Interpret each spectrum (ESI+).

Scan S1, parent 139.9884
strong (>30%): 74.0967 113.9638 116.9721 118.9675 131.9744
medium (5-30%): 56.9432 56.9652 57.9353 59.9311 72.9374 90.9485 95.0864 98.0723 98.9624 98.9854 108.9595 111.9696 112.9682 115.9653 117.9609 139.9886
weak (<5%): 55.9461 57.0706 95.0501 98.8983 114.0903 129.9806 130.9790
Reads as inorganic or metal-containing ion. Eluted at 3.2 min.

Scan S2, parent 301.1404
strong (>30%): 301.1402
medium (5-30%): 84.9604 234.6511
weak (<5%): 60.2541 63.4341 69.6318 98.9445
Ion formula C16H22NaO4+; adduct and structure open. This ion alone may not settle the call. Eluted at 4.2 min.

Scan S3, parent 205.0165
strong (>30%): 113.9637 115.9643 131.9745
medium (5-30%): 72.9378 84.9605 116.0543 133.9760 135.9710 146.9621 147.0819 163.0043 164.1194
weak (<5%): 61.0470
Reads as inorganic or metal-containing ion. Eluted at 3.4 min.

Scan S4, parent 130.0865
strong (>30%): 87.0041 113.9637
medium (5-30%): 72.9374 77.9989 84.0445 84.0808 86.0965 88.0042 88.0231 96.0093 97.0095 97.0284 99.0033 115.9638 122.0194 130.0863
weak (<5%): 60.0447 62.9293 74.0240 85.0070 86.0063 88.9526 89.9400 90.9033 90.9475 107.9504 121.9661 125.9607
Ion C6H12NO2+, likely [M+H]+ of C6H11NO2; structure open. Some main peaks are unassigned, so the spectrum may be mixed. Eluted at 2.4 min.

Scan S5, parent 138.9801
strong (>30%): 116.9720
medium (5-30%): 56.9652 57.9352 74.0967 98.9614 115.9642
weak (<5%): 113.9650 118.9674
Reads as inorganic or metal-containing ion. Eluted at 4.1 min.

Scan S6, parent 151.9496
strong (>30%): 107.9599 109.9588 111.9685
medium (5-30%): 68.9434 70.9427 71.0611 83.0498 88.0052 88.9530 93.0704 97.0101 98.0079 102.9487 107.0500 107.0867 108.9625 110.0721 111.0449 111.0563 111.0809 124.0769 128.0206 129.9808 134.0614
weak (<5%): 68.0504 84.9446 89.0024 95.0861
Reads as inorganic or metal-containing ion. This scan alone may not settle the call. Eluted at 2.5 min.

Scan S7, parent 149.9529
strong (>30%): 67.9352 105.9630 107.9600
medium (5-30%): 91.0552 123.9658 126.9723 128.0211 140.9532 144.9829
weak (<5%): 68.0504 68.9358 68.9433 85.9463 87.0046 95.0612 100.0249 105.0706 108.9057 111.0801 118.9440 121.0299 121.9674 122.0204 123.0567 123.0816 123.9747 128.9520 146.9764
Reads as inorganic or metal-containing ion. Eluted at 3.2 min.

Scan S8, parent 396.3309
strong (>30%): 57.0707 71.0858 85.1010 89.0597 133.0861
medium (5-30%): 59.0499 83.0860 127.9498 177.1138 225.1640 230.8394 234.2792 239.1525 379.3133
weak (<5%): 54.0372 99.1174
[M+NH4]+ of C20H42O6; a weak lead is 2-[2-[2-[2-(2-decoxyethoxy)ethoxy]ethoxy]ethoxy]ethanol, CCCCCCCCCCOCCOCCOCCOCCOCCO or something close to it. Class: Organooxygen compounds. Eluted at 3.6 min.
Assigned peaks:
  57.0707 C4H9+
  59.0499 C3H7O+
  71.0858 C5H11+
  83.0860 C6H11+
  85.1010 C6H13+
  89.0597 C4H9O2+
  99.1174 C7H15+
  133.0861 C6H13O3+
Chance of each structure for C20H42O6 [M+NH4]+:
  2-[2-[2-[2-(2-decoxyethoxy)ethoxy]ethoxy]ethoxy]ethanol, CCCCCCCCCCOCCOCCOCCOCCOCCO, p=0.51
  CCCCC(C)CCCCOCCOCCOCCOCCOCCO, p=0.06
  CCCCCCC(C)CCOCCOCCOCCOCCOCCO, p=0.05
  CC(C)CCCCCCCOCCOCCOCCOCCOCCO, p=0.04
  CCCCCC(C)CCCOCCOCCOCCOCCOCCO, p=0.04
  not listed, p=0.30

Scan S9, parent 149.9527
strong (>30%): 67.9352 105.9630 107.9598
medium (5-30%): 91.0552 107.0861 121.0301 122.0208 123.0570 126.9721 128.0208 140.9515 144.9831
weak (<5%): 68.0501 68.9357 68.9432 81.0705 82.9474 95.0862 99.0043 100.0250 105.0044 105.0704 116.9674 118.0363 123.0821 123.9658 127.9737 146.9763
Reads as inorganic or metal-containing ion. Eluted at 2.6 min.

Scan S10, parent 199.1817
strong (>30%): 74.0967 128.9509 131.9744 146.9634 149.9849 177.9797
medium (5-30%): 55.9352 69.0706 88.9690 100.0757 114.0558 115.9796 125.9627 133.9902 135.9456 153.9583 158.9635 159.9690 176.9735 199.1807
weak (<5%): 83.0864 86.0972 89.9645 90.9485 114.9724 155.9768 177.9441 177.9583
Ion C11H23N2O+, likely [M+H]+ of C11H22N2O; structure open. Some main peaks are unassigned, so the spectrum may be mixed. Eluted at 3.1 min.

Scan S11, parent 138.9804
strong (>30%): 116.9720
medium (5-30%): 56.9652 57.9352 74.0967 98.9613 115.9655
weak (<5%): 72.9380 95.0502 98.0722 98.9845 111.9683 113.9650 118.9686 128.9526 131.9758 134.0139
Reads as inorganic or metal-containing ion. Eluted at 3.6 min.

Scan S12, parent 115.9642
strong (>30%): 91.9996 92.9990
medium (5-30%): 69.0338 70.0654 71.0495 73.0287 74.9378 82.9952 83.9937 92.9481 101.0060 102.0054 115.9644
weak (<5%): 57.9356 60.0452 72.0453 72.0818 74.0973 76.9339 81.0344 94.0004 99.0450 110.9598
No confident formula. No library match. Eluted at 4.3 min.

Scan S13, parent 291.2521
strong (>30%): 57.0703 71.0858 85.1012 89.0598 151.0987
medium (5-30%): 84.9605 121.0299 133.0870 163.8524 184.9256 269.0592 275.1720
[M+H]+ of C16H34O4; probably 2-[2-(2-decoxyethoxy)ethoxy]ethanol, CCCCCCCCCCOCCOCCOCCO or a near isomer. Eluted at 3.6 min.
Assigned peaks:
  57.0703 C4H9+
  71.0858 C5H11+
  85.1012 C6H13+
Chance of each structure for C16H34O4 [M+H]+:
  2-[2-(2-decoxyethoxy)ethoxy]ethanol, CCCCCCCCCCOCCOCCOCCO, p=0.72
  2-[2-[2-(8-methylnonoxy)ethoxy]ethoxy]ethanol, CC(C)CCCCCCCOCCOCCOCCO, p=0.03
  not listed, p=0.25

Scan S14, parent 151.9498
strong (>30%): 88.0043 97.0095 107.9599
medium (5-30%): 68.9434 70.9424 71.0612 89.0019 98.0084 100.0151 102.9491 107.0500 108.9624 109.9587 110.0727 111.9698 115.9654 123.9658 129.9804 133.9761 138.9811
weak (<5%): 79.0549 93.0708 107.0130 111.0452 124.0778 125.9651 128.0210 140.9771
Losses from the precursor: CO2 to 107.9599. No confident formula. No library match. Eluted at 3.8 min.

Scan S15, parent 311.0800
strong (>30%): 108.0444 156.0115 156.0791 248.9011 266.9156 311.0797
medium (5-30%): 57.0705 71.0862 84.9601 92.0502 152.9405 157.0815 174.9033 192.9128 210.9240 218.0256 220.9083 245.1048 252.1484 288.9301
Tentatively Sulfadimethoxine, COc1cc(NS(=O)(=O)c2ccc(N)cc2)nc(OC)n1 (C12H14N4O4S, [M+H]+). Class: Benzene and substituted derivatives. Eluted at 2.4 min.
Assigned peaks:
  57.0705 C4H9+
  71.0862 C5H11+
  92.0502 C6H6N+
  108.0444 C6H6NO+
  156.0115 C6H6NO2S+
  245.1048 C12H13N4O2+
  311.0797 C12H15N4O4S+ precursor
Chance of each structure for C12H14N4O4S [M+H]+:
  Sulfadimethoxine, COc1cc(NS(=O)(=O)c2ccc(N)cc2)nc(OC)n1, p=0.55
  sulphamoprine, COc1cc(OC)nc(NS(=O)(=O)c2ccc(N)cc2)n1, p=0.26
  Sulfadoxine, COc1ncnc(NS(=O)(=O)c2ccc(N)cc2)c1OC, p=0.09
  not listed, p=0.10

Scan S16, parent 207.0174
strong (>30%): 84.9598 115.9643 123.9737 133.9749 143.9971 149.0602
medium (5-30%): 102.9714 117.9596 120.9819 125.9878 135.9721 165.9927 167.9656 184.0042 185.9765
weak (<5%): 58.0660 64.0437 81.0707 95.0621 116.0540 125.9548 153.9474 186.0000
Reads as inorganic or metal-containing ion. Eluted at 3.8 min.

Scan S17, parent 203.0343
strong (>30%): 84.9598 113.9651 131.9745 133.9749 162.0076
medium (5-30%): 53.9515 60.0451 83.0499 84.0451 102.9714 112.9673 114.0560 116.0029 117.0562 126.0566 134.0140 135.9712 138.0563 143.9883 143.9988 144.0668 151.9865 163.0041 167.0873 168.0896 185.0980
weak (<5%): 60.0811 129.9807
Fragments with one fitting formula: 114.0560 C5H8NO2+, 84.0451 C4H6NO+, 60.0451 C2H6NO+. No confident formula. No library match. Eluted at 3.2 min.

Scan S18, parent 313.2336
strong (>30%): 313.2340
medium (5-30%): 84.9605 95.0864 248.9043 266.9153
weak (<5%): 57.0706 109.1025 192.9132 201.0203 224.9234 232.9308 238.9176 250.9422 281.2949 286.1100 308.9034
Ion formula C16H34NaO4+; adduct and structure open. This ion alone may not settle the call. Eluted at 3.6 min.

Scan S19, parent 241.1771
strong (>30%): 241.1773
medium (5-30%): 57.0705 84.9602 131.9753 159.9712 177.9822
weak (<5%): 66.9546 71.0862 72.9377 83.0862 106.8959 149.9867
Fragments with one fitting formula: 71.0862 C5H11+, 57.0705 C4H9+. No confident formula. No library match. Eluted at 2.4 min.

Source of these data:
Acquired on: Q-Exactive
This injection: method: C18 reversed-phase, positive mode, Q-Exactive; run type: blank
Project: Mouse Blood Metabolites
Keywords: Mouse, Blood
